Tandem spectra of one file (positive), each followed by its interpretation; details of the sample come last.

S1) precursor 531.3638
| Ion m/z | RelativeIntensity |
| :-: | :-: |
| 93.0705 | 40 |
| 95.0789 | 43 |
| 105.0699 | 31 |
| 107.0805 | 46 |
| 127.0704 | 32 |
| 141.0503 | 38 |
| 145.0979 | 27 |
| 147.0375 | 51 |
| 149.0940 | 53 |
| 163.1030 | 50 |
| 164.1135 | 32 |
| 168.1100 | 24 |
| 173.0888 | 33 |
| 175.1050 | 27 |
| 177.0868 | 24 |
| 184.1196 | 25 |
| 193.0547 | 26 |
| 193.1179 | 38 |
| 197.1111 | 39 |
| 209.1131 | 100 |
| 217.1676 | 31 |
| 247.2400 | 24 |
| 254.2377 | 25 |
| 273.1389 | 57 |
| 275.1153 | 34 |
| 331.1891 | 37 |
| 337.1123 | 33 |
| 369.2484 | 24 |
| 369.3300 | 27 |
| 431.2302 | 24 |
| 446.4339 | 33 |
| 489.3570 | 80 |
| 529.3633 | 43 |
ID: Ion formula probably C30H52NaO6+. A better scan would help confirm this. Some main peaks are unassigned, so the spectrum may be mixed. Retention 595 s.

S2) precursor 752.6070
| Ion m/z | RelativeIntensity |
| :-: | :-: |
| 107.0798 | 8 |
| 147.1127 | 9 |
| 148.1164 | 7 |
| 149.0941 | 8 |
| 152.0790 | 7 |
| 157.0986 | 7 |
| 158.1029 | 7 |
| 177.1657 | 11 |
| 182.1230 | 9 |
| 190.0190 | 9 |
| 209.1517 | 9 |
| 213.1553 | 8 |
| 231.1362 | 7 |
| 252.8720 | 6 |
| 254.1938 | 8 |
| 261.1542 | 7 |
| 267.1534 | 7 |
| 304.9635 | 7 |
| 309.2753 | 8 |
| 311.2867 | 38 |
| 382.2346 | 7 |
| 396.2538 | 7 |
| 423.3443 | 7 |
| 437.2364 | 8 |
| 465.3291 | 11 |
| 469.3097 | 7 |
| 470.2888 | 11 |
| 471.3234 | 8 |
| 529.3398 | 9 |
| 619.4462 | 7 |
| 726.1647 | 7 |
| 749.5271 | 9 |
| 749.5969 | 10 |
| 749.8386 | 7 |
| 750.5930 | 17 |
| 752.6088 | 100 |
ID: Low-mass fragments fit 147.1127 C6H15N2O2+. No confident formula. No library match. Retention 641 s.

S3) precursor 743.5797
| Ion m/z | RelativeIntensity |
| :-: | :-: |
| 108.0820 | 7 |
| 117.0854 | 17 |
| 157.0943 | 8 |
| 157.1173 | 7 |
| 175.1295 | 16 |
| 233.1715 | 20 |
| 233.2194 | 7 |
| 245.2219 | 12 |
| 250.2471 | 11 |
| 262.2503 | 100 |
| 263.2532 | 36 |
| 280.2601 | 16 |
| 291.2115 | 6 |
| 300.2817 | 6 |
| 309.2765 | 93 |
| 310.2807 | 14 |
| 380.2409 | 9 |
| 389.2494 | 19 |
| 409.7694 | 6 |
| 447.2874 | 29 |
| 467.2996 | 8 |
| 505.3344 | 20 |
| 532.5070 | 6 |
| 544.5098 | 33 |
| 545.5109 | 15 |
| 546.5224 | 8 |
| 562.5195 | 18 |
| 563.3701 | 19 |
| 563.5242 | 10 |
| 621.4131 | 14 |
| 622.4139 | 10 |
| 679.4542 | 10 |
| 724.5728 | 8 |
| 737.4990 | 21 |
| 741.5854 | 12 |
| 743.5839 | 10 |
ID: Ion formula probably C42H80NO9+. The selected precursor is its M+1 isotope peak. Retention 657 s.

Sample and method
Organism: Homo sapiens
Instrument: maXis
Study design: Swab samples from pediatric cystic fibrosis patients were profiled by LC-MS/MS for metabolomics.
Clinical group: pediatric cystic fibrosis
Method: maXis LC-MS/MS
Study: Pediatric CF samples
